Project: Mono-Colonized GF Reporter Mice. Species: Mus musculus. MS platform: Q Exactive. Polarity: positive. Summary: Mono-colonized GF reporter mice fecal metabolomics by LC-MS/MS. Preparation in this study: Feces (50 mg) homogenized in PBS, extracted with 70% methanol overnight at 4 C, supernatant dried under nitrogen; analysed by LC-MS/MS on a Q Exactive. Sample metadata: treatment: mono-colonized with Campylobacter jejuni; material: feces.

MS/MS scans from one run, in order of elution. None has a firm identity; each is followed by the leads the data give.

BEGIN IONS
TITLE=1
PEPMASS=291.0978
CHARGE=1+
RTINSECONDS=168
72.081 6 C4H10N+
130.065 100 C9H8N+
131.069 5
132.081 10 C9H10N+
144.081 7 C10H10N+
146.060 15 C9H8NO+
147.044 7 C9H7O2+
156.081 7 C11H10N+
159.092 83 C10H11N2+
160.075 5 C10H10NO+
160.095 6
170.060 18 C11H8NO+
170.096 9 C12H12N+
184.076 24 C12H10NO+
185.071 36 C11H9N2O+
186.075 5
187.087 6 C11H11N2O+
188.071 47 C11H10NO2+
189.074 6
200.071 11 C12H10NO2+
201.102 28 C12H13N2O+
204.102 14 C12H14NO2+
227.081 64 C13H11N2O2+
228.085 11
243.113 6
245.092 88 C13H13N2O3+
246.095 17
273.087 9 C14H13N2O4+
END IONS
[M+H]+ of C14H14N2O5; best candidate, uncertain: Malonyltryptophan, O=C(O)CC(=O)NC(Cc1c[nH]c2ccccc12)C(=O)O. Class: Carboxylic acids and derivatives.
Ranked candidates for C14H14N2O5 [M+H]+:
  Malonyltryptophan, O=C(O)CC(=O)NC(Cc1c[nH]c2ccccc12)C(=O)O 66%
  none of these 34%

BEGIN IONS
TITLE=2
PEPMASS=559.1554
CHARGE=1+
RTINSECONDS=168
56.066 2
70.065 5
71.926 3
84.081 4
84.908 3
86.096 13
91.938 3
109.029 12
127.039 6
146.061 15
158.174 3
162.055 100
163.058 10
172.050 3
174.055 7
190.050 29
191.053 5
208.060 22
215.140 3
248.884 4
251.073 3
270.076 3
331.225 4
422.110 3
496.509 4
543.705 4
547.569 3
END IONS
Low-mass fragments fit 127.039 C6H7O3+, 109.029 C6H5O2+, 86.096 C5H12N+, 70.065 C4H8N+. No formula scored well. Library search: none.

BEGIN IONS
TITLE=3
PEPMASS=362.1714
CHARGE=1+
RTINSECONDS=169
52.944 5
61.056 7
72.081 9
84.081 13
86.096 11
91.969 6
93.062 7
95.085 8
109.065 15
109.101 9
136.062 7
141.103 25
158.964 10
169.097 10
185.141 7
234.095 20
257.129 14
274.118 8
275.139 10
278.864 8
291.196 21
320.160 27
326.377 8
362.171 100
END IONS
Losses from the precursor: C2H2O to 320.160. Low-mass fragments fit 141.103 C7H13N2O+, 109.101 C8H13+, 95.085 C7H11+, 86.096 C5H12N+, 84.081 C5H10N+, 72.081 C4H10N+. No formula scored well. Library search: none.

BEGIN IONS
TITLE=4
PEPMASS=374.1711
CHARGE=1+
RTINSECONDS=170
56.050 2
70.065 21 C4H8N+
73.047 1
84.045 3
84.081 1
86.097 11 C5H12N+
88.048 1
91.888 1
102.055 2
104.053 4
116.071 100 C5H10NO2+
117.074 3
120.081 17 C8H10N+
121.084 2
137.060 2
140.937 1
166.151 1
170.118 2
172.116 4
173.912 1
176.098 1
195.047 1
198.149 2
215.139 8 C10H19N2O3+
217.137 10
231.113 13 C13H15N2O2+
245.131 4
245.186 2
END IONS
[M+H]+ of C19H23N3O5; a weak lead is O=C1CCC(C(=O)NC(Cc2ccccc2)C(=O)N2CCCC2C(=O)O)N1 or something close to it.
Ranked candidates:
  O=C1CCC(C(=O)NC(Cc2ccccc2)C(=O)N2CCCC2C(=O)O)N1 as [M+H]+ 58%
  Glu-Phe-Pro, NC(CCC(=O)O)C(=O)NC(Cc1ccccc1)C(=O)N1CCCC1C(=O)O as [M+H-H2O]+ 8%
  none of these 34%

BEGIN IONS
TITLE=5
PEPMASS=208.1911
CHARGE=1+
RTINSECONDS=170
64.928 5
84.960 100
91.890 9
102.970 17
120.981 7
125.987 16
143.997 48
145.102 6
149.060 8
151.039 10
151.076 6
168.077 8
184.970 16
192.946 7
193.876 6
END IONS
Best ion formula, uncertain: C10H26NO3+. A better scan would help confirm this. Much of the strong signal is not assigned to this ion.

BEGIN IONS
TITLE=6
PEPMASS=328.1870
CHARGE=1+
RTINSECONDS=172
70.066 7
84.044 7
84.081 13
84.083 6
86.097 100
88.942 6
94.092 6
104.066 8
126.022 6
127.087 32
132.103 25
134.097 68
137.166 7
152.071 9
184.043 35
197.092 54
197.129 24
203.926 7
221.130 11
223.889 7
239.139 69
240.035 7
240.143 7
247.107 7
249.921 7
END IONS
Tentative formulas, best first: C15H26N3O5+ (75% of fragment height). If right, neutral C15H25N3O5, [M+H]+. Assuming C15H26N3O5+: assigned ions: 247.107 C13H15N2O3+, 239.139 C12H19N2O3+, 221.130 C12H17N2O2+, 197.129 C10H17N2O2+, 197.092 C9H13N2O3+, 152.071 C8H10NO2+, 134.097 C9H12N+, 132.103 C6H14NO2+, 127.087 C6H11N2O+, 86.097 C5H12N+, 84.081 C5H10N+, 84.044 C4H6NO+, 70.066 C4H8N+. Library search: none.

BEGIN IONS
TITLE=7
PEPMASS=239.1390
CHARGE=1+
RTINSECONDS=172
75.879 1
84.081 4 C5H10N+
84.960 1
89.060 5
93.070 1
120.081 2
123.081 1
130.087 5 C6H12NO2+
131.086 1
133.086 1
134.097 100 C9H12N+
135.100 9
159.815 1
162.091 1
164.070 1
193.134 2
195.124 1
197.129 25 C10H17N2O2+
198.132 2
212.075 1
233.915 1
234.961 2
239.139 11 C12H19N2O3+ precursor
END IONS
Best ion formula, uncertain: C12H19N2O3+. Class: Carboxylic acids and derivatives.
Ranked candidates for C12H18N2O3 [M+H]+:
  CC(=O)NC(CCCCn1cccc1)C(=O)O (in silico) 17%
  none of these 83%

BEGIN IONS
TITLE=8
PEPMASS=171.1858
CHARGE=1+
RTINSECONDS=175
55.055 1
72.045 5
72.081 12 C4H10N+
83.086 3
86.096 5 C5H12N+
88.953 5
89.071 7
89.940 2
100.112 100 C6H14N+
101.115 5
109.101 2
111.081 2
113.107 14 C6H13N2+
122.019 2
125.096 2
126.092 2
128.144 5 C8H18N+
130.967 5
131.930 1
141.139 1
142.147 43
143.150 4
148.028 2
148.977 7
149.940 3
149.961 1
150.014 3
171.186 11 C10H23N2+ precursor
END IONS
Ion C10H23N2+, likely [M+H]+ of C10H22N2; structure open.
Ranked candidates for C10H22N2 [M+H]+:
  N,N,N',N'-tetraethylethene-1,2-diamine, CCN(C=CN(CC)CC)CC 17%
  none of these 83%

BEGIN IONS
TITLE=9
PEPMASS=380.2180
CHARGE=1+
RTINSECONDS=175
63.014 3
84.081 4 C5H10N+
86.097 68 C5H12N+
120.081 100 C8H10N+
121.084 12
215.139 11 C10H19N2O3+
233.165 49 C14H21N2O+
234.168 9
235.108 5 C12H15N2O3+
260.329 4
261.160 7 C15H21N2O2+
302.685 4
362.207 10 C19H28N3O4+
END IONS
[M+H]+ of C19H29N3O5; a weak lead is Leu-Phe-Thr, CC(C)CC(N)C(=O)NC(Cc1ccccc1)C(=O)NC(C(=O)O)C(C)O or something close to it. Class: Polypeptides.
Ranked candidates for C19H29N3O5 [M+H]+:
  Ile-Phe-Thr, CCC(C)C(N)C(=O)NC(Cc1ccccc1)C(=O)NC(C(=O)O)C(C)O 22%
  Leu-Phe-Thr, CC(C)CC(N)C(=O)NC(Cc1ccccc1)C(=O)NC(C(=O)O)C(C)O 19%
  none of these 59%

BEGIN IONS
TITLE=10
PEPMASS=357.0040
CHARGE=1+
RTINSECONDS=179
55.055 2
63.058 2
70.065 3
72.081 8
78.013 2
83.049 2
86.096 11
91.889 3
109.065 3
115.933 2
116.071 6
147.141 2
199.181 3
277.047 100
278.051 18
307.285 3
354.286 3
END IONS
Losses from the precursor: SO3 to 277.047. Low-mass fragments fit 116.071 C5H10NO2+, 86.096 C5H12N+, 72.081 C4H10N+. No formula scored well. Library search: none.

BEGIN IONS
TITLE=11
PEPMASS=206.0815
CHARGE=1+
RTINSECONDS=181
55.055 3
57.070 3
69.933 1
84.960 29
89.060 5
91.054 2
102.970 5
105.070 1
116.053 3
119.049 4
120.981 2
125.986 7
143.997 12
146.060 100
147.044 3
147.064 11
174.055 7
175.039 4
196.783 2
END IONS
Likely calcium adduct ion: CaC5H16N3O3+.

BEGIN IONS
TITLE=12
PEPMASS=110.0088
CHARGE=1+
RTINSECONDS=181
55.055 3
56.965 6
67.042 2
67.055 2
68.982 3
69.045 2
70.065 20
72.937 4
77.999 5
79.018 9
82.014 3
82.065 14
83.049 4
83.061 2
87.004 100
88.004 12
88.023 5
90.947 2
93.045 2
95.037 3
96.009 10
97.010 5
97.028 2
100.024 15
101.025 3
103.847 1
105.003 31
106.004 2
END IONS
Likely magnesium adduct ion: MgC3H4NO2+.

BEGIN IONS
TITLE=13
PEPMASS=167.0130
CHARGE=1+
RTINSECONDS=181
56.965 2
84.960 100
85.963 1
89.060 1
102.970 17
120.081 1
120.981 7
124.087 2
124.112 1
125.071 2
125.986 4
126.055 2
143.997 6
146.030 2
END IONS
Likely inorganic or metal-containing ion.

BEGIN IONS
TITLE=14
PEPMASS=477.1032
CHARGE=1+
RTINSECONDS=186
70.065 4
72.081 3
91.888 12
122.049 3
160.172 3
301.071 100 C16H13O6+
302.074 13
303.196 4
350.164 4
END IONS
Best ion formula, uncertain: C22H21O12+. A better scan would help confirm this.

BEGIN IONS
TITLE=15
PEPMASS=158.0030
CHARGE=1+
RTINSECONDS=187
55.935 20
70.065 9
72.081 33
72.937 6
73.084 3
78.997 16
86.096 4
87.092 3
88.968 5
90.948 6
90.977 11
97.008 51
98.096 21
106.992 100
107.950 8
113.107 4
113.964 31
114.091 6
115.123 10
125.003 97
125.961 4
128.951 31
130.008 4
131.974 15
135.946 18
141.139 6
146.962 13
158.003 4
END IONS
No formula scored well. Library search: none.

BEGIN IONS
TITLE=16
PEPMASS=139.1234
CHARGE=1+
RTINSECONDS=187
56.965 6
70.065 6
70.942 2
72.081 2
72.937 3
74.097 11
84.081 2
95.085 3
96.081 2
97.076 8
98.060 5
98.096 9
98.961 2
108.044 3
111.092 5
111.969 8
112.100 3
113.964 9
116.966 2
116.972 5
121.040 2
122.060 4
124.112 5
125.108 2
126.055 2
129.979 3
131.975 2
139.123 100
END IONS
Best ion formula, uncertain: C8H15N2+. This spectrum alone may not be enough to confirm it.

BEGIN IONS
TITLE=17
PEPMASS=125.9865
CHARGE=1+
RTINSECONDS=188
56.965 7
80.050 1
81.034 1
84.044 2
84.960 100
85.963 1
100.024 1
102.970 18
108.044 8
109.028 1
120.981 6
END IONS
Likely calcium adduct ion: CaC3H4NO2+.

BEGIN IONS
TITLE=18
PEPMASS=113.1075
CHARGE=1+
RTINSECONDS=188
55.055 2
56.050 5 C3H6N+
58.066 9 C3H8N+
62.024 4
68.050 4 C4H6N+
69.034 2
69.070 3
70.065 70 C4H8N+
71.029 100
71.069 5
72.081 23 C4H10N+
72.937 30
74.097 3
79.054 7
80.035 21
81.058 2
82.014 2
85.076 16 C4H9N2+
86.060 5
90.948 9
95.060 2
96.044 3
96.081 57 C6H10N+
96.133 2
97.065 2
97.084 5
100.024 6
113.107 27 C6H13N2+ precursor
END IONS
Ion C6H13N2+, likely [M+H]+ of C6H12N2; structure open.

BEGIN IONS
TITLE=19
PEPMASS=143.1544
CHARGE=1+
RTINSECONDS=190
55.055 2
58.066 2
70.065 2
72.081 21 C4H10N+
79.018 4
84.960 50
85.076 9 C4H9N2+
86.097 3
88.023 2
97.008 3
98.060 4
98.096 5 C6H12N+
100.112 70 C6H14N+
101.116 5
102.013 2
102.970 9
103.956 2
113.107 3
114.115 100
115.119 7
115.123 2
116.972 2
120.024 15
120.981 3
121.966 8
122.019 3
126.128 2
143.155 16 C8H19N2+ precursor
END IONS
Ion C8H19N2+, likely [M+H]+ of C8H18N2; structure open.
